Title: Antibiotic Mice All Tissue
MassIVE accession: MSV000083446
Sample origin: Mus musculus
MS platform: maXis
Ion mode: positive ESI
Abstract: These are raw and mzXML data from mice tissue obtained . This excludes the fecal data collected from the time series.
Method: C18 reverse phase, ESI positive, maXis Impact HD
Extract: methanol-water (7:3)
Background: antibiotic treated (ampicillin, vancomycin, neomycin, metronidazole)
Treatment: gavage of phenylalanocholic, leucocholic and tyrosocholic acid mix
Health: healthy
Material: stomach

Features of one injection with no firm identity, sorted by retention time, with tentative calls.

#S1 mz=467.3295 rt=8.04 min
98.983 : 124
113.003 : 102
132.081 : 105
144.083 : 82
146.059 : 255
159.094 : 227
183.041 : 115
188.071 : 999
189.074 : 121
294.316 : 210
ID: A weak lead: FA 18:2 amide of tryptophan, C29H42N2O3, [M+H]+. (p = 0.63)

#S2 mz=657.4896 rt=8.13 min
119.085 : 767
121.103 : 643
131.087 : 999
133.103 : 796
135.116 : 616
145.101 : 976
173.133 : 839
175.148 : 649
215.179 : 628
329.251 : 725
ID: Ion formula C44H65O4+; adduct and structure open. Class: Fatty Acyls. (p = 0.95)

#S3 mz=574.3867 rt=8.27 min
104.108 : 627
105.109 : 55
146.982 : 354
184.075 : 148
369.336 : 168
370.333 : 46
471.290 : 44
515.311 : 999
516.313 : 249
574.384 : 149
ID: Likely the lipid PC O-20:0 (C28H58NO7P, [M+Na]+). This ion alone may not settle the call. (p = 0.78)

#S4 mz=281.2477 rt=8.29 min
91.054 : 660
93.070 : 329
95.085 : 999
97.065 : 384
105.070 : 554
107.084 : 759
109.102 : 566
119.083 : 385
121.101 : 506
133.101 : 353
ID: Peaks explained: 107.084 C8H11+, 95.085 C7H11+. A weak lead: FA 18:2, C18H32O2, [M+H]+. (p = 0.57)

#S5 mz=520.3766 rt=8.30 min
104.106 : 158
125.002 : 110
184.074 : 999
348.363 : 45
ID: Fragment formulas: 348.363 C24H46N+, 104.106 C5H14NO+. Ion formula C27H55NO6P+; adduct and structure open. Class: Glycerophospholipids. (p = 0.95)

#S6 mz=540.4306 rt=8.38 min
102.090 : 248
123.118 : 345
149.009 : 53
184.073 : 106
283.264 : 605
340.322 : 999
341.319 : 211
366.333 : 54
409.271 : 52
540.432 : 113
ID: Main product ions: 366.333 C23H44NO2+, 340.322 C21H42NO2+, 283.264 C18H35O2+, 149.009 C4H5O6+, 123.118 C9H15+, 102.090 C5H12NO+. C31H58NO6+; most likely C31H57NO6 as [M+H]+. No structure assigned. Class: Fatty Acyls. (p = 0.79).
Ranked candidates for C31H57NO6 [M+H]+: CCCCCCCCCCCCCCCC(=O)OCCN1C(C)(C)CC(OC(=O)CCC(=O)O)CC1(C)C (in silico) (23%); other (77%)

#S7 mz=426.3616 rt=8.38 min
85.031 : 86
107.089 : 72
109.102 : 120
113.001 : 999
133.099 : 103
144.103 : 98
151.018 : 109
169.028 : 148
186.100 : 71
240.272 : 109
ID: Best ion formula, uncertain: C25H48NO4+. A better scan would help confirm this. Much of the strong signal is not assigned to this ion.

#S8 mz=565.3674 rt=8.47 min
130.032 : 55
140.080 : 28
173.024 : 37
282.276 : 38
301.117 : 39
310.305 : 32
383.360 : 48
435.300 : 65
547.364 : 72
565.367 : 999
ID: Best ion formula, uncertain: C29H54N2NaO5S+. This ion alone may not settle the call. (p = 0.72)

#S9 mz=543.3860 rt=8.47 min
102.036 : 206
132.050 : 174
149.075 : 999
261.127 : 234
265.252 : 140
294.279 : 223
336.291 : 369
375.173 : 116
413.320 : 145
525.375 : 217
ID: C29H55N2O5S+; most likely C29H54N2O5S as [M+H]+. No structure assigned. A better scan would help confirm this. (p = 0.81).
Ranked candidates for C29H54N2O5S [M+H]+: CCCCCCCCC=CCCCCCCCC(=O)SCCNC(=O)CCNC(=O)C(O)C(C)(C)CO (in silico) (13%); CCCCCCCCC=CCCCCCCCC(=O)NCCSC(=O)CCNC(=O)C(O)C(C)(C)CO (4%); other (83%)

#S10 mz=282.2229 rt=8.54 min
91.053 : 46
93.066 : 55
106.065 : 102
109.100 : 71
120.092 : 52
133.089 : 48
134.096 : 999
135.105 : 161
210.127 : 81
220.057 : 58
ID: Tentatively N-phenyl-4-(2,4,4-trimethylpentan-2-yl)aniline, CC(C)(C)CC(C)(C)c1ccc(Nc2ccccc2)cc1 (C20H27N, [M+H]+). Class: Benzene and substituted derivatives. (p = 0.52).
Ranked candidates for C20H27N [M+H]+: N-phenyl-4-(2,4,4-trimethylpentan-2-yl)aniline, CC(C)(C)CC(C)(C)c1ccc(Nc2ccccc2)cc1 (52%); DBDPA, CC(C)(C)c1ccc(Nc2ccc(C(C)(C)C)cc2)cc1 (10%); 4-(2-methylheptan-2-yl)-N-phenylaniline, CCCCCC(C)(C)c1ccc(Nc2ccccc2)cc1 (6%); other (32%)

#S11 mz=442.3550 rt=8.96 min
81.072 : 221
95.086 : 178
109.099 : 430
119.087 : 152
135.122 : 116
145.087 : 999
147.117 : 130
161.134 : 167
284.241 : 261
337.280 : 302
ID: Best ion formula, uncertain: C25H48NO5+. (p = 0.76)

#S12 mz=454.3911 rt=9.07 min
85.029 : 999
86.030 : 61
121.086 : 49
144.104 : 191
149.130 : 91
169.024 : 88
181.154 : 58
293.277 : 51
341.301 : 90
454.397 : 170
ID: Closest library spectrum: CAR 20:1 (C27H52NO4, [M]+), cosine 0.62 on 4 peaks; too weak to name it. Tentative formulas, best first: C27H52NO4+ 0.33. Small ions: 85.029 C4H5O2+.

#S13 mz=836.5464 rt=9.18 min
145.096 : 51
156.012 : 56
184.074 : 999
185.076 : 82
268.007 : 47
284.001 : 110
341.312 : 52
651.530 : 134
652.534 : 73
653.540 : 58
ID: Likely the lipid PS 40:6 (C46H78NO10P, [M+H]+). A better scan would help confirm this. (p = 0.85)

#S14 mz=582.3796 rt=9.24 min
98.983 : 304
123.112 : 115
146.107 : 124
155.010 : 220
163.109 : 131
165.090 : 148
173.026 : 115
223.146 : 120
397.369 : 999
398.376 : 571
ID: Main product ions: 397.369 C25H49O3+, 165.090 C10H13O2+, 155.010 C3H8O5P+, 98.983 H4O4P+. Likely the lipid LPS 22:0 (C28H56NO9P, [M+H]+). (p = 0.81)

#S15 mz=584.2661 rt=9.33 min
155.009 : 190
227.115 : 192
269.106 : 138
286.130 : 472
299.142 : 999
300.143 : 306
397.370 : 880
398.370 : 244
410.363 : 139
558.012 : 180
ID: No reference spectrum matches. No confident formula.

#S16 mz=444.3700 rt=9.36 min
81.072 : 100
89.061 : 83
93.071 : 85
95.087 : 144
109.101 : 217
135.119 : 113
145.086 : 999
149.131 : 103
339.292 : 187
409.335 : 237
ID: Best ion formula, uncertain: C25H50NO5+.

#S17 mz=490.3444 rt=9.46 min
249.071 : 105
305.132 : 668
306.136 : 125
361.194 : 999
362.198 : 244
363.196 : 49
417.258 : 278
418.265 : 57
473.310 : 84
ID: Best ion formula, uncertain: C29H49NO3P+. (p = 0.52).
Ranked candidates for C29H45O3P [M+NH4]+: CC(C)(C)c1ccc(OP(C)(=O)Oc2ccc(C(C)(C)C)cc2C(C)(C)C)c(C(C)(C)C)c1 (24%); bis(2,4-ditert-butylphenyl) methyl phosphite, COP(Oc1ccc(C(C)(C)C)cc1C(C)(C)C)Oc1ccc(C(C)(C)C)cc1C(C)(C)C (7%); other (69%)

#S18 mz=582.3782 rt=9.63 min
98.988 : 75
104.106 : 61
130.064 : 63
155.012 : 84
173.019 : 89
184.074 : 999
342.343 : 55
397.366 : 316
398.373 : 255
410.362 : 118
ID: A weak lead: LPS 22:0, C28H56NO9P, [M+H]+. (p = 0.52)

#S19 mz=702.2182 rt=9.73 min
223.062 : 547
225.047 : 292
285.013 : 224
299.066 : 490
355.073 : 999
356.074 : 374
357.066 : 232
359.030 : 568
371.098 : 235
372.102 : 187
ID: Reads as siloxane background ion. (p = 0.95)

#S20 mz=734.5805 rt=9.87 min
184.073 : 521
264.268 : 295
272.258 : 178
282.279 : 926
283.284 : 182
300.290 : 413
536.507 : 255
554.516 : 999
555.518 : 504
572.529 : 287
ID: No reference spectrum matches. No confident formula. Precursor loses C6H10O5 to 572.529, C6H12O6 to 554.516.

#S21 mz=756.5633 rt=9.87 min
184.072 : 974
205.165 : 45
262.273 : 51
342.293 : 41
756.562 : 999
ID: A weak lead: PC 34:3, C42H78NO8P, [M+H]+. A better scan would help confirm this. (p = 0.60)

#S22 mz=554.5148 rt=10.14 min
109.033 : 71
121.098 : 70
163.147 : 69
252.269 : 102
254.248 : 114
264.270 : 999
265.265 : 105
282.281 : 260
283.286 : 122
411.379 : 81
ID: Likely the lipid Cer 34:1;O3 (C34H67NO4, [M+H]+). (p = 0.73)

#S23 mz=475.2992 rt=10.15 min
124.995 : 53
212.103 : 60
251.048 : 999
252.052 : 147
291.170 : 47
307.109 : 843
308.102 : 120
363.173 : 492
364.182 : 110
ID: Fragment formulas: 363.173 C20H28O4P+, 307.109 C16H20O4P+, 291.170 C14H28O4P+. C28H44O4P+; most likely C28H43O4P as [M+H]+. No structure assigned. Class: Organic phosphoric acids and derivatives. (p = 0.86).
Ranked candidates for C28H43O4P [M+H]+: bis(2,4-ditert-butylphenyl) hydrogen phosphate, CC(C)(C)c1ccc(OP(=O)(O)Oc2ccc(C(C)(C)C)cc2C(C)(C)C)c(C(C)(C)C)c1 (30%); bis(2,6-ditert-butylphenyl) hydrogen phosphate, CC(C)(C)c1cccc(C(C)(C)C)c1OP(=O)(O)Oc1c(C(C)(C)C)cccc1C(C)(C)C (7%); CC(C)(C)CC(C)(C)c1ccc(OP(=O)(O)Oc2ccc(C(C)(C)CC(C)(C)C)cc2)cc1 (4%); bis(3,5-ditert-butylphenyl) hydrogen phosphate, CC(C)(C)c1cc(OP(=O)(O)Oc2cc(C(C)(C)C)cc(C(C)(C)C)c2)cc(C(C)(C)C)c1 (3%); other (56%)

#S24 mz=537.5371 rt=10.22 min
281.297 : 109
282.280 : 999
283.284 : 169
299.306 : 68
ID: [M+H]+ of C34H68N2O2; a weak lead is N-[2-(hexadecanoylamino)ethyl]hexadecanamide, CCCCCCCCCCCCCCCC(=O)NCCNC(=O)CCCCCCCCCCCCCCC or something close to it. Class: Fatty Acyls. (p = 0.68).
Ranked candidates for C34H68N2O2 [M+H]+: N-[2-(hexadecanoylamino)ethyl]hexadecanamide, CCCCCCCCCCCCCCCC(=O)NCCNC(=O)CCCCCCCCCCCCCCC (68%); other (32%)

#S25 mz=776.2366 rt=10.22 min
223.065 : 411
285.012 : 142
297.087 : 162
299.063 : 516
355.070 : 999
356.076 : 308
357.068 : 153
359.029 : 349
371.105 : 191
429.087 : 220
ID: Reads as siloxane background ion. (p = 0.95)

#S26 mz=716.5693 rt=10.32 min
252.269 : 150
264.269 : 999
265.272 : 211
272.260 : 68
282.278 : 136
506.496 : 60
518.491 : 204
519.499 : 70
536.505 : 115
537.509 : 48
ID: Likely the lipid HexCer 34:1;O3 (C40H77NO9, [M+H]+). (p = 0.71)

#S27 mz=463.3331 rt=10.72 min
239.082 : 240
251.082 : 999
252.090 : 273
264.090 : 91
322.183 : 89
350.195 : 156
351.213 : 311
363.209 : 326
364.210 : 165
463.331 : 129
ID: [M+H]+ of C30H42N2O2; a weak lead is 1,4-bis(octylamino)anthracene-9,10-dione, CCCCCCCCNc1ccc(NCCCCCCCC)c2c1C(=O)c1ccccc1C2=O or something close to it. Class: Anthracenes. (p = 0.52).
Ranked candidates for C30H42N2O2 [M+H]+: 1,4-bis(2-ethylhexylamino)anthracene-9,10-dione, CCCCC(CC)CNc1ccc(NCC(CC)CCCC)c2c1C(=O)c1ccccc1C2=O (30%); 1,4-bis(octylamino)anthracene-9,10-dione, CCCCCCCCNc1ccc(NCCCCCCCC)c2c1C(=O)c1ccccc1C2=O (15%); other (55%)

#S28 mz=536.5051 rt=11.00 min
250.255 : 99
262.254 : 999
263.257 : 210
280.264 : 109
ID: A weak lead: Cer 34:2;O2, C34H65NO3, [M+H]+. (p = 0.54)

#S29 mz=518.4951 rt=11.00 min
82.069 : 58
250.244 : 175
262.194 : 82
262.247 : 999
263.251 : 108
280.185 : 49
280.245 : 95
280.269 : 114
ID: Ion formula C34H64NO2+; adduct and structure open. A better scan would help confirm this. Much of the strong signal is not assigned to this ion.

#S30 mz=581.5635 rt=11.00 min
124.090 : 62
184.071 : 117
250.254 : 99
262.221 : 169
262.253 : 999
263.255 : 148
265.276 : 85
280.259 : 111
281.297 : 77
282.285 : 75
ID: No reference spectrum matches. Tentative formulas, best first: C36H73N2O3+ 0.22.

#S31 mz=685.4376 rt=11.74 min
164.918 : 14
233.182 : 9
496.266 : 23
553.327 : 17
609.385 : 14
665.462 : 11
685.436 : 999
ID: Best ion formula, uncertain: C42H63NaO4P+. This ion alone may not settle the call.

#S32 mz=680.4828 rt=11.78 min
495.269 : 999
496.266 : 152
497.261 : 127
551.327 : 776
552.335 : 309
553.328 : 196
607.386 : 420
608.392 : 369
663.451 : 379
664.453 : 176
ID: Peaks explained: 663.451 C42H64O4P+, 607.386 C38H56O4P+, 551.327 C34H48O4P+, 495.269 C30H40O4P+. Best ion formula, uncertain: C42H67NO4P+. Class: Organic phosphoric acids and derivatives. (p = 0.86)

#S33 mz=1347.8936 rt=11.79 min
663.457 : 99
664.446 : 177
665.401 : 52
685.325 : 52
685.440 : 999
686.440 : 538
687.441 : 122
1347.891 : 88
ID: Best ion formula, uncertain: C84H126NaO8P2+. This ion alone may not settle the call. Much of the strong signal is not assigned to this ion.

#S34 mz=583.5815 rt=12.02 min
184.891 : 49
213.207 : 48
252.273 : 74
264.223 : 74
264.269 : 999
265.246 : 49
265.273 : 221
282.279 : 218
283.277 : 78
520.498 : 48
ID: A weak lead: Cer 36:1;O2, C36H71NO3, [M+NH4]+. (p = 0.57)
